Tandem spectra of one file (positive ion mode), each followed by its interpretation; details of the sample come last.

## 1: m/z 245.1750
87.0447 : 220 C4H7O2+, 115.0392 : 1000 C5H7O3+, 116.0413 : 43
133.0498 : 123 C5H9O4+, 171.1018 : 91 C9H15O3+ (C4H10O lost), 172.1058 : 27
189.1115 : 45 C9H17O4+ (C4H8 lost)
ID: C13H25O4+; most likely C13H24O4 as [M+H]+. No structure assigned. Likely class: Fatty Acyls. Confidence 0.79. tR 4.6 min.

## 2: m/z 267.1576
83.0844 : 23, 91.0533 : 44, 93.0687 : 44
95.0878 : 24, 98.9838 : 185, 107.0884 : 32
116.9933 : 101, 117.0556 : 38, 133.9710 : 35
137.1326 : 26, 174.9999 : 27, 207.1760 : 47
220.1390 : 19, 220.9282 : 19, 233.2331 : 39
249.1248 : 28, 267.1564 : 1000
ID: Ion formula probably C13H24NaO4+. Another ion of the same compound would help confirm this. tR 4.6 min.

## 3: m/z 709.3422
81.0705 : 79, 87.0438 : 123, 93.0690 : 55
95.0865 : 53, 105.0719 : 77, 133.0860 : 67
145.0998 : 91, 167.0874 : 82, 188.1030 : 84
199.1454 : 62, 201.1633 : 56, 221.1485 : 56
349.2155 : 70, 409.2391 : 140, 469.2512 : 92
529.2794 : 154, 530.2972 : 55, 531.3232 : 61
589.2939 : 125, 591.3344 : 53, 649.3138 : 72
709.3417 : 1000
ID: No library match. No formula scored well. Mass differences fit C6H12O6 to 529.2794. Small ions: 95.0865 C7H11+, 93.0690 C7H9+, 87.0438 C4H7O2+, 81.0705 C6H9+. tR 4.7 min.

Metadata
Sample origin: Homo sapiens
Instrument: maXis
Extract: 90% ethanol-water
Material: feces (swab extract)
Title: AMG Veg 500 09222016
